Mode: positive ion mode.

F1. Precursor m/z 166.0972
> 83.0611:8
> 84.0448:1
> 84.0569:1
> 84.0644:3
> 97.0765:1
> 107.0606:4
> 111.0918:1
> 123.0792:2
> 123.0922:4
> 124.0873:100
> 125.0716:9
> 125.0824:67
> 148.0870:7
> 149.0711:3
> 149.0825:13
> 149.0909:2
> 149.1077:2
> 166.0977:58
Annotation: C8H12N3O+; most likely C8H11N3O as [M+H]+. No structure assigned. Estimated probability 0.88. Elutes at 0.6 min.
Ranked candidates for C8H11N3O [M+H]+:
  N-(2,5-dimethylpyrimidin-4-yl)acetamide, CC(=O)Nc1nc(C)ncc1C (in silico) 0.09
  CC(=O)Nc1cnc(C)nc1C (in silico) 0.04
  CC(=O)Nc1nc(C)cnc1C (in silico) 0.04
  other 0.83
Peak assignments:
  83.0611 C4H7N2+
  107.0606 C6H7N2+
  124.0873 C6H10N3+
  125.0716 C6H9N2O+
  148.0870 C8H10N3+
  166.0977 C8H12N3O+ (precursor)

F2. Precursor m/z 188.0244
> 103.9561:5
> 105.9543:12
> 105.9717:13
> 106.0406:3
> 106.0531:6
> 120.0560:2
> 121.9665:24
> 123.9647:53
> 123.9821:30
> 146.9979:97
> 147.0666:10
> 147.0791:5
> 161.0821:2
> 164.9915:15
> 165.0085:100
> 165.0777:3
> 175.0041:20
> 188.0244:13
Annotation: Probably not a sample metabolite as such: iron adduct ion, FeC5H12N2O2+. Estimated probability 0.81. Elutes at 0.6 min.

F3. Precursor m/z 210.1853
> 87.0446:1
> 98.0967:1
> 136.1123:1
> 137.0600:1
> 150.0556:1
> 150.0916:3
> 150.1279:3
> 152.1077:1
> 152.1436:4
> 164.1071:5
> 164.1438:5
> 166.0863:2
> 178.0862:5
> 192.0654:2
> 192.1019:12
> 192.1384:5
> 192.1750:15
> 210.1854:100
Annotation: Best ion formula, uncertain: C13H24NO+. Elutes at 0.7 min.

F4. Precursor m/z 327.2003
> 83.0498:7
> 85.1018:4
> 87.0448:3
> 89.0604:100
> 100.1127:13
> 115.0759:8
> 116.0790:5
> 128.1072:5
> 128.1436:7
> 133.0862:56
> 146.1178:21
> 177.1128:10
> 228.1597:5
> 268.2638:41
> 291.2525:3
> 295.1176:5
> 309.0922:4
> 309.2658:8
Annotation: Tentatively heptaethylene glycol, OCCOCCOCCOCCOCCOCCOCCO (C14H30O8, [M+H]+). Estimated probability 0.58. Elutes at 0.7 min.
Ranked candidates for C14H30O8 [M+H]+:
  heptaethylene glycol, OCCOCCOCCOCCOCCOCCOCCO 0.58
  other 0.42
Peak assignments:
  83.0498 C5H7O+
  89.0604 C4H9O2+
  115.0759 C6H11O2+
  133.0862 C6H13O3+
  177.1128 C8H17O4+

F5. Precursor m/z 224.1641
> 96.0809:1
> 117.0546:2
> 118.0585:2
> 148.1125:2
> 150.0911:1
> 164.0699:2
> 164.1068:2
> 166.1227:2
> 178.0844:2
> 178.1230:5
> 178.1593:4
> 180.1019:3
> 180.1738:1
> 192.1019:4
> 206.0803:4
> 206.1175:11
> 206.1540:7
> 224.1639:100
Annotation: Precursor loses H2O to 206.1540, CH2O2 to 178.1593, C2H6O to 178.1230. By mass alone: 148.1125 C10H14N+, 96.0809 C6H10N+. Elutes at 0.7 min.

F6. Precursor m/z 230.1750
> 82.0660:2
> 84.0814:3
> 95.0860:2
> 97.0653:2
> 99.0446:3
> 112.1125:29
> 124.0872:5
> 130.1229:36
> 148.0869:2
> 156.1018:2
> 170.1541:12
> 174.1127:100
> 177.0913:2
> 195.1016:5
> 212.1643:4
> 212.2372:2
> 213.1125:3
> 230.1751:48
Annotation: Likely Icaridin, CCC(C)OC(=O)N1CCCCC1CCO (C12H23NO3, [M+H]+). Estimated probability 0.80. Elutes at 0.7 min.
Ranked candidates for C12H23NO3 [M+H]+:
  Icaridin, CCC(C)OC(=O)N1CCCCC1CCO 0.80
  other 0.20
Peak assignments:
  112.1125 C7H14N+
  130.1229 C7H16NO+ (*N1CCCCC1CCO)
  170.1541 C10H20NO+
  174.1127 C8H16NO3+ (*OC(=O)N1CCCCC1CCO)
  230.1751 C12H24NO3+ (precursor)

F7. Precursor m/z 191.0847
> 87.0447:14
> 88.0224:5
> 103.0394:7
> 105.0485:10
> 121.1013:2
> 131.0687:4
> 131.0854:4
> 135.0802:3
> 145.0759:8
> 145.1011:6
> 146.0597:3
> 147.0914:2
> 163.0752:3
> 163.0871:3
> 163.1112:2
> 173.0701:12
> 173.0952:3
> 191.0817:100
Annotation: By mass alone: 87.0447 C4H7O2+. Elutes at 0.7 min.

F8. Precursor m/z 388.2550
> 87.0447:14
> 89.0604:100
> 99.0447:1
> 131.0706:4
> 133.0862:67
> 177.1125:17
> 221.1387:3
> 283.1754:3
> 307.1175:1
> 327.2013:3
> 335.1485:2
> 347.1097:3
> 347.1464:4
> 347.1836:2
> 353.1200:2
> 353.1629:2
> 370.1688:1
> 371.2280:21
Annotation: Likely Octaethylene glycol, OCCOCCOCCOCCOCCOCCOCCOCCO (C16H34O9, [M+NH4]+). Estimated probability 0.89. Elutes at 0.7 min.
Ranked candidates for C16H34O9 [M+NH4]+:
  Octaethylene glycol, OCCOCCOCCOCCOCCOCCOCCOCCO 0.89
  other 0.11
Peak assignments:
  87.0447 C4H7O2+
  89.0604 C4H9O2+ (*CCOCCO)
  131.0706 C6H11O3+
  133.0862 C6H13O3+ (*CCOCCOCCO)
  177.1125 C8H17O4+ (*CCOCCOCCOCCO)
  371.2280 C16H35O9+

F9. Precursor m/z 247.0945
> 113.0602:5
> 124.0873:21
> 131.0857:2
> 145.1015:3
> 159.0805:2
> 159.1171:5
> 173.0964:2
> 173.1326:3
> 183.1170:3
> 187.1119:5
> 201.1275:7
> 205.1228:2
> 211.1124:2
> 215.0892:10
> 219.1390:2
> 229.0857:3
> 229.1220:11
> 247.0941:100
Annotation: C12H16NaO4+; most likely C12H16O4 as [M+Na]+. No structure assigned. Elutes at 0.7 min.

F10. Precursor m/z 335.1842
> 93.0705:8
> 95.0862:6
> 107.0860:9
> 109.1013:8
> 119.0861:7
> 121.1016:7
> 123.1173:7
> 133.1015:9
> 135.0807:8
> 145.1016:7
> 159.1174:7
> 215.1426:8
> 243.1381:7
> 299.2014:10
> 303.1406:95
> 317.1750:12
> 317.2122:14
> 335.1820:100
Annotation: Precursor loses H2O to 317.1750. By mass alone: 159.1174 C12H15+, 145.1016 C11H13+, 133.1015 C10H13+, 123.1173 C9H15+, 121.1016 C9H13+, 119.0861 C9H11+, 109.1013 C8H13+, 107.0860 C8H11+, 95.0862 C7H11+, 93.0705 C7H9+. Elutes at 0.8 min.

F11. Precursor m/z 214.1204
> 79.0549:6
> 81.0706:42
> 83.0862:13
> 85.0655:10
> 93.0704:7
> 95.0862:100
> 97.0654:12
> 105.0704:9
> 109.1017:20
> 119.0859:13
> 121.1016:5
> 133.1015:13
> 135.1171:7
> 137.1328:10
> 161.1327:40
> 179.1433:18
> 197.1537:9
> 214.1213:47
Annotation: Likely DEET, CCN(CC)C(=O)c1cccc(C)c1 (C12H17NO, [M+Na]+). This ion alone may not settle the call. Estimated probability 0.75. Elutes at 0.8 min.
Peak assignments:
  79.0549 C6H7+
  81.0706 C6H9+
  83.0862 C6H11+
  85.0655 C5H9O+
  93.0704 C7H9+ (*c1cccc(C)c1)
  95.0862 C7H11+
  97.0654 C6H9O+
  105.0704 C8H9+
  109.1017 C8H13+
  119.0859 C9H11+
  121.1016 C9H13+
  133.1015 C10H13+
  135.1171 C10H15+
  137.1328 C10H17+
  161.1327 C12H17+
  214.1213 C12H17NNaO+ (precursor)

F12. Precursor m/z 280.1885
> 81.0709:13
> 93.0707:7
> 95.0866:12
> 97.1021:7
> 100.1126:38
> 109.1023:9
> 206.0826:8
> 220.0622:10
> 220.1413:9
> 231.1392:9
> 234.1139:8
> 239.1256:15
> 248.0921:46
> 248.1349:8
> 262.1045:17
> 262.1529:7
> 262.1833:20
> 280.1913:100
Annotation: By mass alone: 109.1023 C8H13+, 100.1126 C6H14N+, 97.1021 C7H13+, 95.0866 C7H11+, 81.0709 C6H9+. Elutes at 0.8 min.

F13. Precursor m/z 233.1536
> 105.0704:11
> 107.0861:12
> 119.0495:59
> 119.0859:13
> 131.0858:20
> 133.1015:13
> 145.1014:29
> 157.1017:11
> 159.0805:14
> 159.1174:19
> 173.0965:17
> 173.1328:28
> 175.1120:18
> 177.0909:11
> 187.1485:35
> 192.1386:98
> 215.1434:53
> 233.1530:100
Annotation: Precursor loses H2O to 215.1434, CH2O2 to 187.1485, C4H8 to 177.0909, C2H4O2 to 173.1328. By mass alone: 173.1328 C13H17+, 159.1174 C12H15+, 157.1017 C12H13+, 145.1014 C11H13+, 133.1015 C10H13+, 131.0858 C10H11+, 119.0859 C9H11+, 107.0861 C8H11+, 105.0704 C8H9+. Elutes at 0.8 min.

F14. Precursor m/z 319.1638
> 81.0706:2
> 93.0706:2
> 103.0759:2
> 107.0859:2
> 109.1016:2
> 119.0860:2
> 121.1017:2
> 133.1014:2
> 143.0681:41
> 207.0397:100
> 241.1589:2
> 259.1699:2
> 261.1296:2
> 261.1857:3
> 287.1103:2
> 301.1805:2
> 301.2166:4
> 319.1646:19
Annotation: Best ion formula, uncertain: C17H23N2O4+. This scan alone may not settle the call. Elutes at 0.8 min.

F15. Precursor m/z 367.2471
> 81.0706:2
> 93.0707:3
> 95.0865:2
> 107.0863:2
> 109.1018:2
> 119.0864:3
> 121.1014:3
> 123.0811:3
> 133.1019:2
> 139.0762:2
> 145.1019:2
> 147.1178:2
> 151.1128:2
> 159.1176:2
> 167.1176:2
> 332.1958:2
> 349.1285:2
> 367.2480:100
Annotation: Best ion formula, uncertain: C21H35O5+. Estimated probability 0.72. Elutes at 0.8 min.
Ranked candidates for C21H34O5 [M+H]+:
  Cortolone, CC12CCC(O)CC1CCC1C2C(=O)CC2(C)C1CCC2(O)C(O)CO 0.33
  other 0.67
Peak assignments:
  81.0706 C6H9+
  93.0707 C7H9+
  95.0865 C7H11+
  107.0863 C8H11+
  109.1018 C8H13+
  119.0864 C9H11+
  121.1014 C9H13+
  123.0811 C8H11O+
  133.1019 C10H13+
  139.0762 C8H11O2+
  145.1019 C11H13+
  147.1178 C11H15+
  151.1128 C10H15O+
  159.1176 C12H15+
  367.2480 C21H35O5+ (precursor)

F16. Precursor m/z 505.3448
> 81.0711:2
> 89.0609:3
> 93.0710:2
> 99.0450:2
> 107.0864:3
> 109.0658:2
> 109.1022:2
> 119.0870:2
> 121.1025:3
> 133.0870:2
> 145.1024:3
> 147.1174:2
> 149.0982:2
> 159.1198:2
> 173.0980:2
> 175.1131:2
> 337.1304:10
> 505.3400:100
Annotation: By mass alone: 147.1174 C11H15+, 145.1024 C11H13+, 133.0870 C6H13O3+, 109.1022 C8H13+, 109.0658 C7H9O+, 107.0864 C8H11+, 99.0450 C5H7O2+, 93.0710 C7H9+. Commonly read as 133.0870 (polyethylene glycol unit), though other structures fit. Elutes at 0.8 min.

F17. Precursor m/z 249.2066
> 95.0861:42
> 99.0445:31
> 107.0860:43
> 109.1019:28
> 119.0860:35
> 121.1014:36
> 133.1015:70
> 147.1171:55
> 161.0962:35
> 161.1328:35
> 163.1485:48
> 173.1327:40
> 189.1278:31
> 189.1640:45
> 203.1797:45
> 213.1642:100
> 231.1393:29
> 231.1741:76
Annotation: Best ion formula, uncertain: C13H29O4+. This spectrum alone may not be enough to confirm it. Elutes at 0.8 min.

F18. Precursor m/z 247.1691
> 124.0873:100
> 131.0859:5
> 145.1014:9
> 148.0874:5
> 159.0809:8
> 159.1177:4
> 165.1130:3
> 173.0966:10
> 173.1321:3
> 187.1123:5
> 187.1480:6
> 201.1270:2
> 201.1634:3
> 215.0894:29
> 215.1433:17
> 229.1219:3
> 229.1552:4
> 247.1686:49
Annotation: Composition C16H23O2+; not identified further. Elutes at 0.9 min.

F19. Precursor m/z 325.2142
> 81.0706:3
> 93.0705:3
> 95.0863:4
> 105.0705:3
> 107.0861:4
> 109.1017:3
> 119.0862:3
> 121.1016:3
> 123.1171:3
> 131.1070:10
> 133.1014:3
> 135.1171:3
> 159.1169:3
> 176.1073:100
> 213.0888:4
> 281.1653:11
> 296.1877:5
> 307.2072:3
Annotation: Best ion formula, uncertain: C15H34O5P+. This scan alone may not settle the call. Elutes at 0.9 min.

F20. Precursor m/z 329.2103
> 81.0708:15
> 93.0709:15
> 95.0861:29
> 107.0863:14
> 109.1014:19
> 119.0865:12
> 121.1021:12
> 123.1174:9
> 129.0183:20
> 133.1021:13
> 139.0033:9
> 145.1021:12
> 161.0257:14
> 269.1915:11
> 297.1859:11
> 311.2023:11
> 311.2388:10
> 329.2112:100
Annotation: Best ion formula, uncertain: C21H29O3+. Estimated probability 0.85. Elutes at 0.9 min.
Peak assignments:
  81.0708 C6H9+
  93.0709 C7H9+
  95.0861 C7H11+
  107.0863 C8H11+
  109.1014 C8H13+
  119.0865 C9H11+
  121.1021 C9H13+
  123.1174 C9H15+
  133.1021 C10H13+
  145.1021 C11H13+
  269.1915 C19H25O+
  297.1859 C20H25O2+
  311.2023 C21H27O2+
  329.2112 C21H29O3+ (precursor)

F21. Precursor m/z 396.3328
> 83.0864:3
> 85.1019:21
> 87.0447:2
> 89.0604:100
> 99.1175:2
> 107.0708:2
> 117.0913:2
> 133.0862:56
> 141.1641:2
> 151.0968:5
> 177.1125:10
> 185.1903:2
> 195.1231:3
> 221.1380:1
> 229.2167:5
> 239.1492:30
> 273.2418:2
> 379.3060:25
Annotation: [M+NH4]+ of C20H42O6; a weak lead is 2-[2-[2-[2-(2-decoxyethoxy)ethoxy]ethoxy]ethoxy]ethanol, CCCCCCCCCCOCCOCCOCCOCCOCCO or something close to it. Estimated probability 0.51. Elutes at 0.9 min.
Ranked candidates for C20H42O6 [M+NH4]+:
  2-[2-[2-[2-(2-decoxyethoxy)ethoxy]ethoxy]ethoxy]ethanol, CCCCCCCCCCOCCOCCOCCOCCOCCO 0.51
  CCCCC(C)CCCCOCCOCCOCCOCCOCCO 0.06
  CCCCCCC(C)CCOCCOCCOCCOCCOCCO 0.05
  CC(C)CCCCCCCOCCOCCOCCOCCOCCO 0.04
  CCCCCC(C)CCCOCCOCCOCCOCCOCCO 0.04
  other 0.30
Peak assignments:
  85.1019 C6H13+
  89.0604 C4H9O2+
  133.0862 C6H13O3+
  151.0968 C6H15O4+
  177.1125 C8H17O4+
  239.1492 C10H23O6+
  379.3060 C20H43O6+

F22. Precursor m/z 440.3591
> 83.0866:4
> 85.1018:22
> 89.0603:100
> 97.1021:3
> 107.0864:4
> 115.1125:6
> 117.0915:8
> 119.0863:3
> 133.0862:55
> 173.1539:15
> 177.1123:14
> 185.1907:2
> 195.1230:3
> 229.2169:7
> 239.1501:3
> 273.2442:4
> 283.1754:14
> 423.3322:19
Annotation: [M+NH4]+ of C22H46O7; a weak lead is CCCCCCCCCCOCCOCCOCCOCCOCCOCCO or something close to it. Class: Organooxygen compounds. Estimated probability 0.51. Elutes at 0.9 min.
Ranked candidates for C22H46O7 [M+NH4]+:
  CCCCCCCCCCOCCOCCOCCOCCOCCOCCO 0.27
  CC(C)CCCCCCCOCCOCCOCCOCCOCCOCCO 0.06
  other 0.67
Peak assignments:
  85.1018 C6H13+
  89.0603 C4H9O2+
  115.1125 C7H15O+
  117.0915 C6H13O2+
  133.0862 C6H13O3+
  173.1539 C10H21O2+
  177.1123 C8H17O4+
  229.2169 C14H29O2+
  283.1754 C12H27O7+
  423.3322 C22H47O7+

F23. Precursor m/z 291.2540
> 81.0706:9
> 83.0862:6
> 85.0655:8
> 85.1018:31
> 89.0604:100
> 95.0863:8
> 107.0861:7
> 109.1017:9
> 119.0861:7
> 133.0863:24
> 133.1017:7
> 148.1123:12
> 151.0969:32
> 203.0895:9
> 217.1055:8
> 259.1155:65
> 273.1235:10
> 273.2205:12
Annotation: By mass alone: 148.1123 C10H14N+, 89.0604 C4H9O2+, 85.1018 C6H13+, 85.0655 C5H9O+, 83.0862 C6H11+, 81.0706 C6H9+. Commonly read as 89.0604 (polyethylene glycol unit), though other structures fit. Elutes at 0.9 min.

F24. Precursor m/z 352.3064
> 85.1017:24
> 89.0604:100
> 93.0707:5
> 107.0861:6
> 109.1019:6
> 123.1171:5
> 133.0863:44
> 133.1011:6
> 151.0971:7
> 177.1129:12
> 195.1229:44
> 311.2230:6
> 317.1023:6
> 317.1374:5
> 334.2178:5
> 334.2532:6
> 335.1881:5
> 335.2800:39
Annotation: By mass alone: 133.1011 C10H13+, 123.1171 C9H15+, 109.1019 C8H13+, 107.0861 C8H11+, 93.0707 C7H9+, 89.0604 C4H9O2+, 85.1017 C6H13+. Commonly read as 89.0604 (polyethylene glycol unit), though other structures fit. Elutes at 0.9 min.

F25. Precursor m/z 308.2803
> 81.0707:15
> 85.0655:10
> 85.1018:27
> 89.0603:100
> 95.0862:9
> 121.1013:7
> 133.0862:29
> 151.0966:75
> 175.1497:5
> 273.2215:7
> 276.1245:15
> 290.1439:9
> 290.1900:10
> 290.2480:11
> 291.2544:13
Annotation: [M+NH4]+ of C16H34O4; a weak lead is 2-[2-(2-decoxyethoxy)ethoxy]ethanol, CCCCCCCCCCOCCOCCOCCO or something close to it. Estimated probability 0.53. Elutes at 0.9 min.
Ranked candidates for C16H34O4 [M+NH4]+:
  2-[2-(2-decoxyethoxy)ethoxy]ethanol, CCCCCCCCCCOCCOCCOCCO 0.53
  2-[2-[2-(8-methylnonoxy)ethoxy]ethoxy]ethanol, CC(C)CCCCCCCOCCOCCOCCO 0.11
  other 0.36
Peak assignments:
  81.0707 C6H9+
  85.0655 C5H9O+
  85.1018 C6H13+
  95.0862 C7H11+
  121.1013 C9H13+
  151.0966 C6H15O4+
  291.2544 C16H35O4+

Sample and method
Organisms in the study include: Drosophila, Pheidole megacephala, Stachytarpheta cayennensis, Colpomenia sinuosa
Mass spectrometer: Q Exactive
Material: seawater dissolved organic matter
Latitude and longitude as deposited: 21.59 N, 157.96 W
Method: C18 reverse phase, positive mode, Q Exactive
Extract: methanol (100%)
Data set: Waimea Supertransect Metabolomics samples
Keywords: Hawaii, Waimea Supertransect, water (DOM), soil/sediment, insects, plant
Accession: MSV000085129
